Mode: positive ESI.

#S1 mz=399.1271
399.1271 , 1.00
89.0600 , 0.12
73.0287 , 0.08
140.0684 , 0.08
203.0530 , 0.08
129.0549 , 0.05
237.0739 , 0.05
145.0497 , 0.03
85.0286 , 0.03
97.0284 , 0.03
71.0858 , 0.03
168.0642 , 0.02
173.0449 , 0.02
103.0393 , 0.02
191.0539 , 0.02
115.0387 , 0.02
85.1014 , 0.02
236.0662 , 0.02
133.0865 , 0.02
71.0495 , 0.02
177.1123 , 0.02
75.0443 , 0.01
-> Precursor loses C6H10O5 to 237.0739. Likely formula C16H24O10 ([M+Na]+, ion C16H24NaO10+). A better scan would help confirm this. Confidence 0.73. Retention 0.4 min.
Candidates for C16H24O10 [M+Na]+, with the chance of each: 6-O-methylcatalpol, COC1C2C=COC(OC3OC(CO)C(O)C(O)C3O)C2C2(CO)OC12: 7%; COC(=O)C1=COC(OC2OC(CO)C(O)C(O)C2O)C2C(O)CCC12: 6%; loganic acid, CC1C(O)CC2C(C(=O)O)=COC(OC3OC(CO)C(O)C(O)C3O)C21: 6%; COC(=O)C1=COC(OC2OC(CO)C(O)C(O)C2O)C2CCC(O)C12 (in silico): 4%; other: 77%

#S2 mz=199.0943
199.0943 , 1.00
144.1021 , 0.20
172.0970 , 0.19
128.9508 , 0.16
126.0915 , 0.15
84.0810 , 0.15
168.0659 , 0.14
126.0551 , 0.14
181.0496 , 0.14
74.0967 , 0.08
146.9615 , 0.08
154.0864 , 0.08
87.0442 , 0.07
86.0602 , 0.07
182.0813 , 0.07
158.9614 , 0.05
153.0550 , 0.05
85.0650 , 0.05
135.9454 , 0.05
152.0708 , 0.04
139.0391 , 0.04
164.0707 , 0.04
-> Fragments with one fitting formula: 87.0442 C4H7O2+. No confident formula. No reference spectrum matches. Retention 0.5 min.

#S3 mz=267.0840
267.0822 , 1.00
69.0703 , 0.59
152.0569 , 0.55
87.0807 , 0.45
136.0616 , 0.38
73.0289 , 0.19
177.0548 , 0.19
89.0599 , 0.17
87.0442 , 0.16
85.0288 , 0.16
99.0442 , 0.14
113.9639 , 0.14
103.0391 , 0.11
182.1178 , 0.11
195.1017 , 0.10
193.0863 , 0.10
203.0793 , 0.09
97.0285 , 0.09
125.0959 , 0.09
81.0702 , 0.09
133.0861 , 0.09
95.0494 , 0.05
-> Tentative composition C11H16NaO6+. A better scan would help confirm this. Confidence 0.74. Retention 0.5 min.

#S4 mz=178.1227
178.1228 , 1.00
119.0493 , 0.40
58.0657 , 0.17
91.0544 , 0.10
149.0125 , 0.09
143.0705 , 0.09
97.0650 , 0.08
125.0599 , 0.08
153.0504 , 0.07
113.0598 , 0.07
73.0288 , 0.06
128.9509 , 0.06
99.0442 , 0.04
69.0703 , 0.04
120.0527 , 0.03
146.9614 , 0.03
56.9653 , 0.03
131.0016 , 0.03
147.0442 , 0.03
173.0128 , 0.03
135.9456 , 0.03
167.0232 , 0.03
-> Precursor loses C3H9N to 119.0493. Peaks explained: 119.0493 C8H7O+, 97.0650 C6H9O+, 91.0544 C7H7+, 58.0657 C3H8N+. Tentatively trimethyl(phenacyl)azanium, C[N+](C)(C)CC(=O)c1ccccc1 or a related isomer (C11H16NO, [M]+). Confidence 0.50. Retention 0.5 min.
Candidates for C11H16NO [M]+, with the chance of each: trimethyl(phenacyl)azanium, C[N+](C)(C)CC(=O)c1ccccc1: 48%; other: 52%

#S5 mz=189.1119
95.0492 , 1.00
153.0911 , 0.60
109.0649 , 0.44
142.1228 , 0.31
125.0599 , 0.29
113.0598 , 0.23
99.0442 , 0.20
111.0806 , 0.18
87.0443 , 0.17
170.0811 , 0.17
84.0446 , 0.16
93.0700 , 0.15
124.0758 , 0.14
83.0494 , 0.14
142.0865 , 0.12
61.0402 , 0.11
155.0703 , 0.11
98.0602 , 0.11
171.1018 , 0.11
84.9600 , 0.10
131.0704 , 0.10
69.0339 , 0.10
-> Precursor loses H2O to 171.1018, 2 H2O to 153.0911. Main product ions: 153.0911 C9H13O2+, 125.0599 C7H9O2+, 113.0598 C6H9O2+, 109.0649 C7H9O+, 99.0442 C5H7O2+, 95.0492 C6H7O+. Likely formula C9H16O4 ([M+H]+, ion C9H17O4+). Confidence 0.80. Retention 0.5 min.

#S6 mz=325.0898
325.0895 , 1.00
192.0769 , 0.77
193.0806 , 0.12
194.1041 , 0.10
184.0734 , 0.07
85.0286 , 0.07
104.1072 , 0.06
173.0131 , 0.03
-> Tentative composition C13H18NaO8+. Confidence 0.85. Retention 0.5 min.

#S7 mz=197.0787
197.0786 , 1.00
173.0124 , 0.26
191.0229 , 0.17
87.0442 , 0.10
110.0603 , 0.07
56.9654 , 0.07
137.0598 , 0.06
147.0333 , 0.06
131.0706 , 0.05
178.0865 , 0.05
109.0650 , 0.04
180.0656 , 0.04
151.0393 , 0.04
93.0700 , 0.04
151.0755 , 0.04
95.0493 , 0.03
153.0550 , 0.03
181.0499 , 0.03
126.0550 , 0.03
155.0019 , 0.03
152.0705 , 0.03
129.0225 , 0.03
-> Tentative composition C8H14NaO4+. A better scan would help confirm this. Retention 0.5 min.

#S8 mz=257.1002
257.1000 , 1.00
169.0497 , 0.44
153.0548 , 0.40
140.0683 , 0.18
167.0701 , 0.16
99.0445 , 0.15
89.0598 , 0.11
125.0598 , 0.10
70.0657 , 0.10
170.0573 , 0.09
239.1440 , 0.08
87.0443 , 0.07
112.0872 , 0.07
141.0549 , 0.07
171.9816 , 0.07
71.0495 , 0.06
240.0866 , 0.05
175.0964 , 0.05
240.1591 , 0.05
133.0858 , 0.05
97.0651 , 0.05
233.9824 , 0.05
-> Fragments with one fitting formula: 99.0445 C5H7O2+, 89.0598 C4H9O2+, 87.0443 C4H7O2+, 70.0657 C4H8N+. Often a marker: 89.0598 (polyethylene glycol unit), 70.0657 (proline immonium); isomers are possible. No confident formula. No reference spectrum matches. Retention 0.5 min.

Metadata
Organism or sample type: Homo sapiens
Acquired on: Q Exactive
Material: feces
Extract: ethanol-water (9:1)
Method: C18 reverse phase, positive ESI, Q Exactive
Time: day 4
Keywords: SEED, untargeted metabolomics, fecal
